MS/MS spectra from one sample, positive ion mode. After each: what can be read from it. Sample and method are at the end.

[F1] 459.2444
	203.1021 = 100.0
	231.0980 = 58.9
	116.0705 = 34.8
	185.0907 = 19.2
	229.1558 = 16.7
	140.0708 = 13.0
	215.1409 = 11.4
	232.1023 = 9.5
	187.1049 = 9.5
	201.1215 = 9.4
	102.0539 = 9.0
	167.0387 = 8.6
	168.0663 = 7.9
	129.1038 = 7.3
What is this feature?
Best ion formula, uncertain: C20H35N4O8+. Eluted at 3.0 min.
Peaks: 231.0980 C9H15N2O5+ | 229.1558 C14H19N3+• | 215.1409 C13H17N3+• | 203.1021 C8H15N2O4+ | 185.0907 C8H13N2O3+ | 140.0708 C7H10NO2+ | 116.0705 C5H10NO2+ | 102.0539 C4H8NO2+

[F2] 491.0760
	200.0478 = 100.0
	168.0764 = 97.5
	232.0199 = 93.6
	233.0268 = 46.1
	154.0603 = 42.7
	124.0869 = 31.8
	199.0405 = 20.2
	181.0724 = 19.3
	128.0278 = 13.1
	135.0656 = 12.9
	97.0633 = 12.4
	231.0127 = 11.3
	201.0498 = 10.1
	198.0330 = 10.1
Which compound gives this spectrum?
Low-mass fragments fit 154.0603 C6H8N3O2+. Formula: undetermined. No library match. Eluted at 3.0 min.

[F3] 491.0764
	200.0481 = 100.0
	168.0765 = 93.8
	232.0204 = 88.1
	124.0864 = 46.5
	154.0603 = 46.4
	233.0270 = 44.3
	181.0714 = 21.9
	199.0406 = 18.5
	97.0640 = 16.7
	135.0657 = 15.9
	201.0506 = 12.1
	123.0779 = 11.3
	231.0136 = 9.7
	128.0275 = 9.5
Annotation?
Low-mass fragments fit 154.0603 C6H8N3O2+, 124.0864 C6H10N3+. Formula: undetermined. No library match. Eluted at 3.0 min.

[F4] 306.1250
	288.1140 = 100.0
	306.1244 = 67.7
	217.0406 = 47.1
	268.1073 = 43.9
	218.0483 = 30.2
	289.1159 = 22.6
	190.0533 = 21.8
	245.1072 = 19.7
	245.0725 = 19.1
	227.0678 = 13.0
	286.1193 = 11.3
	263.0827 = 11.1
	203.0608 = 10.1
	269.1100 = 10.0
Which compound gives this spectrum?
[M+H]+ of C15H16FN3O3, probably NCCNc1cc2c(cc1F)c(=O)c(C(=O)O)cn2C1CC1. Eluted at 3.1 min.
Candidates for C15H16FN3O3 [M+H]+, with the chance of each: NCCNc1cc2c(cc1F)c(=O)c(C(=O)O)cn2C1CC1, p=73% | something else, p=27%
Peaks: 306.1244 C15H17FN3O3+ (precursor) | 288.1140 C15H15FN3O2+ (H2O lost) | 286.1193 C15H16N3O3+ (HF lost) | 263.0827 C13H12FN2O3+ (C2H5N lost) | 245.1072 C14H14FN2O+ (CH3NO2 lost) | 245.0725 C13H10FN2O2+ (C2H7NO lost) | 227.0678 C12H9N3O2+• | 218.0483 C11H7FN2O2+• | 217.0406 C11H6FN2O2+ (C4H11NO lost) | 190.0533 C10H7FN2O+•

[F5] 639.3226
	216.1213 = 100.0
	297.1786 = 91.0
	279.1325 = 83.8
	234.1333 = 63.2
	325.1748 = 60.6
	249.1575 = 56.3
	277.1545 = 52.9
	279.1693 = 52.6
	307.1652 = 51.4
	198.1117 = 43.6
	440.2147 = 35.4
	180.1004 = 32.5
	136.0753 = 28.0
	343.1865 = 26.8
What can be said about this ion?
Formula: undetermined. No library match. Eluted at 3.2 min.

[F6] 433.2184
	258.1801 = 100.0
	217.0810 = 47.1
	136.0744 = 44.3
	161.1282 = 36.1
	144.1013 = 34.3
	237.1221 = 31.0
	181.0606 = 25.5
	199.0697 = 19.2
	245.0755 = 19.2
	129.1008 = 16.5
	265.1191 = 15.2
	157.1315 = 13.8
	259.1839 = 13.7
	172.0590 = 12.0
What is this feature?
Low-mass fragments fit 161.1282 C7H17N2O2+. Formula: undetermined. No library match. Eluted at 3.2 min.

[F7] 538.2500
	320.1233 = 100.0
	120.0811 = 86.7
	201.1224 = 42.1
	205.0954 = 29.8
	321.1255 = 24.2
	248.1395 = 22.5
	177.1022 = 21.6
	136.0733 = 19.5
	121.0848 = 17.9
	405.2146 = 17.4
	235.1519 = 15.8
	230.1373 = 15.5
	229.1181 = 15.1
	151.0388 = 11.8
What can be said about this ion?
Best ion formula, uncertain: C24H36N5O9+. Eluted at 3.2 min.
Peaks: 320.1233 C15H18N3O5+ | 248.1395 C13H18N3O2+ | 230.1373 C11H20NO4+ | 229.1181 C10H17N2O4+ | 205.0954 C9H11N5O+• | 201.1224 C9H17N2O3+ | 177.1022 C10H13N2O+ | 151.0388 C8H7O3+ | 120.0811 C8H10N+

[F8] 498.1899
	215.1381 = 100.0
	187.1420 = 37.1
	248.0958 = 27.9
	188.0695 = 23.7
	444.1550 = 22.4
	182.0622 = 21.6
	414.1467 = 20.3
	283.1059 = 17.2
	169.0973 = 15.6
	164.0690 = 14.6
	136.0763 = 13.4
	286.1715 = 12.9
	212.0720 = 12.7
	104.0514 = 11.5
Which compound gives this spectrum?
Low-mass fragments fit 136.0763 C8H10NO+. Formula: undetermined. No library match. Eluted at 3.3 min.

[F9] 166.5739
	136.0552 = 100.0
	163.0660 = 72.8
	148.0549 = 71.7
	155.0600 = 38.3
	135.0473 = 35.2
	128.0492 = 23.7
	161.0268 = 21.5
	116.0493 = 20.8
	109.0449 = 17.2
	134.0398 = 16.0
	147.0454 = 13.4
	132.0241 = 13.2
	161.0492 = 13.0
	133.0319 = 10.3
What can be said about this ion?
Formula: undetermined. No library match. Eluted at 3.3 min.

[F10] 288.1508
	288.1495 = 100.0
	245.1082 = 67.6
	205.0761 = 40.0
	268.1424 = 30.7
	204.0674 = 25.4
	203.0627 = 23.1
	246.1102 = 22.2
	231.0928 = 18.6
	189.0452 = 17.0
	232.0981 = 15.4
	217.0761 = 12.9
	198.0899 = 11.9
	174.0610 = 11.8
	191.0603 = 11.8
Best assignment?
C16H19FN3O+; most likely C16H18FN3O as [M+H]+. No structure assigned. Eluted at 3.3 min.

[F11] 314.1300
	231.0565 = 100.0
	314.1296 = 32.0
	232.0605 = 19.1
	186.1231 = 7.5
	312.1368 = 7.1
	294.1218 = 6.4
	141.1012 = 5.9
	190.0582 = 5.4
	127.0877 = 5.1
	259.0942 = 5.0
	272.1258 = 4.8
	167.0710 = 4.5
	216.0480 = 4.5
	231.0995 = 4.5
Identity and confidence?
Best ion formula, uncertain: C17H17FN3O2+. Eluted at 3.4 min.
Peaks: 314.1296 C17H17FN3O2+ (precursor) | 294.1218 C17H16N3O2+ (HF lost) | 231.0565 C12H8FN2O2+ (C5H9N lost) | 141.1012 C7H13N2O+ (C10H4FNO lost)

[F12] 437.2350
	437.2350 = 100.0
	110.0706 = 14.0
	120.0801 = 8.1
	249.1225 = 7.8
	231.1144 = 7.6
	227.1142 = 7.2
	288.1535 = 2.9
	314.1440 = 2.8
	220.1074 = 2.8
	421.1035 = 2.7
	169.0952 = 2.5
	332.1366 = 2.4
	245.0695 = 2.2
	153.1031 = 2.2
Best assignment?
Low-mass fragments fit 120.0801 C8H10N+, 110.0706 C5H8N3+. Formula: undetermined. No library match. Eluted at 3.4 min.

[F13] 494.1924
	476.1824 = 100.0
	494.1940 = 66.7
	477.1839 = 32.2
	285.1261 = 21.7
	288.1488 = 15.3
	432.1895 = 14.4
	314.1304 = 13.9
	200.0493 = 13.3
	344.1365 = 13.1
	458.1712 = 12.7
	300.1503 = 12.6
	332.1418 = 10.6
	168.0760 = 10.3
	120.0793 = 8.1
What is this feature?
C23H29FN3O8+; most likely C23H28FN3O8 as [M+H]+. No structure assigned. Likely class: Quinolines and derivatives. Eluted at 3.4 min.
Candidates for C23H28FN3O8 [M+H]+, with the chance of each: O=C(O)c1cn(C2CC2)c2cc(N3CCN(CC(=O)C(O)C(O)C(O)CO)CC3)c(F)cc2c1=O (in silico), p=15% | O=C(O)c1cn(C2CC2)c2cc(N3CCN(C4OC(CO)C(O)C(O)C4O)CC3)c(F)cc2c1=O, p=12% | something else, p=73%
Peaks: 494.1940 C23H29FN3O8+ (precursor) | 476.1824 C23H27FN3O7+ (H2O lost) | 458.1712 C23H25FN3O6+ (2 H2O lost) | 288.1488 C16H19FN3O+ | 285.1261 C21H17O+ | 168.0760 C7H10N3O2+

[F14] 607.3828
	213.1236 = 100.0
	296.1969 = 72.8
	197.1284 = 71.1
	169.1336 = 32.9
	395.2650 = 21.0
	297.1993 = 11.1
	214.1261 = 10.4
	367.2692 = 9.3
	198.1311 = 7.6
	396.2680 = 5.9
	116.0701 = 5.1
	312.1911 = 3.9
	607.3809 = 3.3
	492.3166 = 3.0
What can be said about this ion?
Tentatively CC(C)C(NC(=O)C1CCCN1)C(=O)NC(C(=O)NC(C(=O)N1CCCC1C(=O)N1CCCC1C(=O)O)C(C)C)C(C)C or a related isomer (C30H50N6O7, [M+H]+). Eluted at 3.5 min.
Candidates for C30H50N6O7 [M+H]+, with the chance of each: CC(C)C(NC(=O)C1CCCN1)C(=O)NC(C(=O)NC(C(=O)N1CCCC1C(=O)N1CCCC1C(=O)O)C(C)C)C(C)C, p=65% | CC(C)C(N)C(=O)N1CCCC1C(=O)NC(C(=O)NC(C(=O)N1CCCC1C(=O)N1CCCC1C(=O)O)C(C)C)C(C)C (in silico), p=4% | something else, p=31%
Peaks: 607.3809 C30H51N6O7+ (precursor) | 395.2650 C20H35N4O4+ | 296.1969 C15H26N3O3+ | 213.1236 C10H17N2O3+ | 197.1284 C10H17N2O2+ | 169.1336 C9H17N2O+ | 116.0701 C5H10NO2+

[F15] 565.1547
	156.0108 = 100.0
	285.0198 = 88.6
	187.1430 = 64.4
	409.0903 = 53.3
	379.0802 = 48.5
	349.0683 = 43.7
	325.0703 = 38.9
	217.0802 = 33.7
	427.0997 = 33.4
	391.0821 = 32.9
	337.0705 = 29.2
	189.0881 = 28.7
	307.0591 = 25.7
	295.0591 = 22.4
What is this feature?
The ion is C26H29O14+. Much of the strong signal is not assigned to this ion. Eluted at 3.6 min.

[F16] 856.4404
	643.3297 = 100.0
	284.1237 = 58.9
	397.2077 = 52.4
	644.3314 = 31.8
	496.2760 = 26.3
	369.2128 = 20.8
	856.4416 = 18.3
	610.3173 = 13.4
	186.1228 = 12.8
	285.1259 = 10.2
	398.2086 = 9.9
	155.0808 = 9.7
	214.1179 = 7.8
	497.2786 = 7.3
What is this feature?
C37H62N9O14+; most likely C37H61N9O14 as [M+H]+. No structure assigned. Likely class: Carboxylic acids and derivatives. Eluted at 3.6 min.
Candidates for C37H61N9O14 [M+H]+, with the chance of each: CCC(C)C(NC(=O)C(CCC(=O)O)NC(=O)CNC(=O)C1CCCN1C(=O)C(NC(=O)C(N)CC(N)=O)C(C)C)C(=O)NC(C(=O)NC(CCC(=O)O)C(=O)O)C(C)C (in silico), p=7% | CC(C)CC(NC(=O)C(CCC(=O)O)NC(=O)CNC(=O)C1CCCN1C(=O)C(NC(=O)C(N)CC(N)=O)C(C)C)C(=O)NC(C(=O)NC(CCC(=O)O)C(=O)O)C(C)C (in silico), p=4% | something else, p=89%
Peaks: 856.4416 C37H62N9O14+ (precursor) | 214.1179 C9H16N3O3+ | 186.1228 C8H16N3O2+ | 155.0808 C7H11N2O2+

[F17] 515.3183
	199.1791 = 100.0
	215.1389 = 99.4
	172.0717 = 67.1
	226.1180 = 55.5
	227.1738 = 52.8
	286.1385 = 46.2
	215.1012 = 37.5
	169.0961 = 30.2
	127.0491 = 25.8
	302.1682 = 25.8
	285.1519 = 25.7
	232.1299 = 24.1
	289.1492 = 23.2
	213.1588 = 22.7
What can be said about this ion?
Low-mass fragments fit 127.0491 C5H7N2O2+. Formula: undetermined. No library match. Eluted at 3.6 min.

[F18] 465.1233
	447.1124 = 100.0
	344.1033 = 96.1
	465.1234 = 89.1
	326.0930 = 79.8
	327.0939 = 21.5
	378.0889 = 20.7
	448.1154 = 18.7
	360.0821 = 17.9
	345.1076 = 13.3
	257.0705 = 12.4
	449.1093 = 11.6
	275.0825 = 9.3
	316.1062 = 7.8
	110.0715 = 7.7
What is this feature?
Losses from the precursor: H2O to 447.1124. Formula: undetermined. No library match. Eluted at 3.7 min.

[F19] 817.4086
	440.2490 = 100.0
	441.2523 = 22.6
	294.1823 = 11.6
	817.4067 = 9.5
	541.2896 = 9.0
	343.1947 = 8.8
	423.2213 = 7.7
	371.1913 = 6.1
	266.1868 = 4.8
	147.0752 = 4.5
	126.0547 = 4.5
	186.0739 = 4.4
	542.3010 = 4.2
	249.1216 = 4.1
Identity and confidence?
Best ion formula, uncertain: C38H57N8O12+. Eluted at 3.7 min.
Candidates for C38H56N8O12 [M+H]+, with the chance of each: CC(C)C(NC(=O)C1CCCN1C(=O)C1CCCN1C(=O)C(NC(=O)C(Cc1ccccc1)NC(=O)C(N)CCC(=O)O)C(C)O)C(=O)NC(CCC(N)=O)C(=O)O (in silico), p=15% | something else, p=85%
Peaks: 817.4067 C38H57N8O12+ (precursor) | 266.1868 C14H24N3O2+ | 147.0752 C5H11N2O3+ | 126.0547 C6H8NO2+

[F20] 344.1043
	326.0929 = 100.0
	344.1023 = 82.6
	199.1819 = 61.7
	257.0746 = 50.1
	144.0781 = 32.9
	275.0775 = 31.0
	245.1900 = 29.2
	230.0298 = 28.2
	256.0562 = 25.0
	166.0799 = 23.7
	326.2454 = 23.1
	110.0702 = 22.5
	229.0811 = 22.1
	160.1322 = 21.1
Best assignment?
Losses from the precursor: H2O to 326.0929. Low-mass fragments fit 110.0702 C5H8N3+. Formula: undetermined. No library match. Eluted at 3.7 min.

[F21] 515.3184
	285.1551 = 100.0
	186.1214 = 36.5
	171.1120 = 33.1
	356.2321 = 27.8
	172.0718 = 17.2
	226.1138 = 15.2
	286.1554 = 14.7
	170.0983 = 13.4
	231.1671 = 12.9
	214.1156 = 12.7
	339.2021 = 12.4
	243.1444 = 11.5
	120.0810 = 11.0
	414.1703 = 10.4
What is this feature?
Best ion formula, uncertain: C23H43N6O7+. Eluted at 3.7 min.
Peaks: 356.2321 C21H30N3O2+ (C2H13N3O5 lost) | 339.2021 C16H27N4O4+ (C7H16N2O3 lost) | 285.1551 C12H21N4O4+ | 243.1444 C10H19N4O3+ | 226.1138 C5H16N5O5+ | 172.0718 C6H10N3O3+ | 171.1120 C8H15N2O2+ | 120.0810 C8H10N+

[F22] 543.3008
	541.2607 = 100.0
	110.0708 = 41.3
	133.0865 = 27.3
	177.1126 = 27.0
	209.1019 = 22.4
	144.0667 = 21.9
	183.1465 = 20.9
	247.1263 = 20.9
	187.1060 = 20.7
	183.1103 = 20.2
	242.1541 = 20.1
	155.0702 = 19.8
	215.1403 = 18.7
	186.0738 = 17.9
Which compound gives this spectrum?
The ion is C24H47O13+. A better scan would help confirm this. Much of the strong signal is not assigned to this ion. Eluted at 3.8 min.

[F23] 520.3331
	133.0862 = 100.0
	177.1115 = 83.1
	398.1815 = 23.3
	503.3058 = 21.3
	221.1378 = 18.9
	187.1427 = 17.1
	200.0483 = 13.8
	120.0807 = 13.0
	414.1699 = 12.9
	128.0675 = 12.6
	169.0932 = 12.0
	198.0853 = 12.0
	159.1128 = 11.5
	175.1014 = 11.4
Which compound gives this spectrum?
[M+NH4]+ of C22H46O12, probably undecaethylene glycol, OCCOCCOCCOCCOCCOCCOCCOCCOCCOCCOCCO. Likely class: Organooxygen compounds. Eluted at 3.8 min.
Candidates for C22H46O12 [M+NH4]+, with the chance of each: undecaethylene glycol, OCCOCCOCCOCCOCCOCCOCCOCCOCCOCCOCCO, p=82% | something else, p=18%
Peaks: 503.3058 C22H47O12+ (NH3 lost) | 221.1378 C10H21O5+ | 177.1115 C8H17O4+ | 133.0862 C6H13O3+

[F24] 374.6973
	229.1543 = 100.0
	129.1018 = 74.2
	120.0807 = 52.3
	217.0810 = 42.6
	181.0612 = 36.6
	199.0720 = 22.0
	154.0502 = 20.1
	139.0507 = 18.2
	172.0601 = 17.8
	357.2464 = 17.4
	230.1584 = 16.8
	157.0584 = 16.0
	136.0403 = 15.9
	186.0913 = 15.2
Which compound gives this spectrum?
Low-mass fragments fit 154.0502 C7H8NO3+, 120.0807 C8H10N+. Formula: undetermined. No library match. Eluted at 3.8 min.

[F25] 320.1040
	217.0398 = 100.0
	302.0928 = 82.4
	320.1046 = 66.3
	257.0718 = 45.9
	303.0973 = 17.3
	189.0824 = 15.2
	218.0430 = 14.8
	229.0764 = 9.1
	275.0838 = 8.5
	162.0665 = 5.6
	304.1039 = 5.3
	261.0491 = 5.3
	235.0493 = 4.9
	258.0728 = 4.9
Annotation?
Tentatively NC(=O)CNc1cc2c(cc1F)c(=O)c(C(=O)O)cn2C1CC1 (C15H14FN3O4, [M+H]+). Likely class: Quinolines and derivatives. Eluted at 3.8 min.
Candidates for C15H14FN3O4 [M+H]+, with the chance of each: NC(=O)CNc1cc2c(cc1F)c(=O)c(C(=O)O)cn2C1CC1, p=54% | something else, p=46%
Peaks: 320.1046 C15H15FN3O4+ (precursor) | 302.0928 C15H13FN3O3+ (H2O lost) | 257.0718 C14H10FN2O2+ (CH5NO2 lost) | 229.0764 C13H10FN2O+ (C2H5NO3 lost) | 189.0824 C11H10FN2+ (C4H5NO4 lost)

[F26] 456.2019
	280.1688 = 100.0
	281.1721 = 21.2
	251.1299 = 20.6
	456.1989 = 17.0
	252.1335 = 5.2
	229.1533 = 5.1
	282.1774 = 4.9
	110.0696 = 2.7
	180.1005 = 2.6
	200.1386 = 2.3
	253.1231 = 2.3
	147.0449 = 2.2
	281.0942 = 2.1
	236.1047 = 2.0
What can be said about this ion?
C25H30NO7+; most likely C25H29NO7 as [M+H]+. No structure assigned. A better scan would help confirm this. Eluted at 3.9 min.
Candidates for C25H29NO7 [M+H]+, with the chance of each: CNCCC=C1c2ccccc2CC(OC2OC(C(=O)O)C(O)C(O)C2O)c2ccccc21, p=47% | CN(CCC=C1c2ccccc2CC(O)c2ccccc21)C1OC(C(=O)O)C(O)C(O)C1O, p=10% | something else, p=43%
Peaks: 456.1989 C25H30NO7+ (precursor) | 280.1688 C19H22NO+ (C6H8O6 lost) | 251.1299 C17H17NO+•

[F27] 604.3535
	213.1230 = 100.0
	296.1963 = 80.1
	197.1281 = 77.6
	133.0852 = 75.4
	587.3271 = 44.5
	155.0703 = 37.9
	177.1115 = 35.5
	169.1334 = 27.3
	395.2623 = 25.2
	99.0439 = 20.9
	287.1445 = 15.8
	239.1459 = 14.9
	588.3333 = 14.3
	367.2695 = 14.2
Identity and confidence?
C26H54NO14+; most likely C26H50O14 as [M+NH4]+. No structure assigned. A better scan would help confirm this. Eluted at 3.9 min.
Peaks: 587.3271 C26H51O14+ (NH3 lost) | 395.2623 C19H39O8+ | 367.2695 C18H39O7+ | 296.1963 C17H28O4+• | 177.1115 C8H17O4+ | 155.0703 C8H11O3+ | 133.0852 C6H13O3+ | 99.0439 C5H7O2+

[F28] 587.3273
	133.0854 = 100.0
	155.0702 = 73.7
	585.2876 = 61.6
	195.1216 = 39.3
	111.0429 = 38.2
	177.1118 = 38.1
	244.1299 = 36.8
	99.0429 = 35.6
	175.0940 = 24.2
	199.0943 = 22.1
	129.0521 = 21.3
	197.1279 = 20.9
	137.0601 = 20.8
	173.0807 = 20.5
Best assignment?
Low-mass fragments fit 155.0702 C8H11O3+, 137.0601 C8H9O2+. Formula: undetermined. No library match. Eluted at 3.9 min.

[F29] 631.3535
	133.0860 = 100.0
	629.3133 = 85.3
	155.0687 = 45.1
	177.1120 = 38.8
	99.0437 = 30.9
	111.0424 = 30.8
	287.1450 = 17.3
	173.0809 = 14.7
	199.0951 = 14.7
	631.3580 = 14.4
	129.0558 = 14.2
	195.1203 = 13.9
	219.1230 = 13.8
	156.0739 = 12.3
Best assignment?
Best ion formula, uncertain: C28H55O15+. A better scan would help confirm this. Eluted at 4.0 min.

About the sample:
Listed for the study as a whole: Homo sapiens, Rattus norvegicus
MS platform: maXis
Preparation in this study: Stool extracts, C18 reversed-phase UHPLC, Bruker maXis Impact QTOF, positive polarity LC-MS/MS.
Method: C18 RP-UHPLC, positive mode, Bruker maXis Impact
Material: stool
Title: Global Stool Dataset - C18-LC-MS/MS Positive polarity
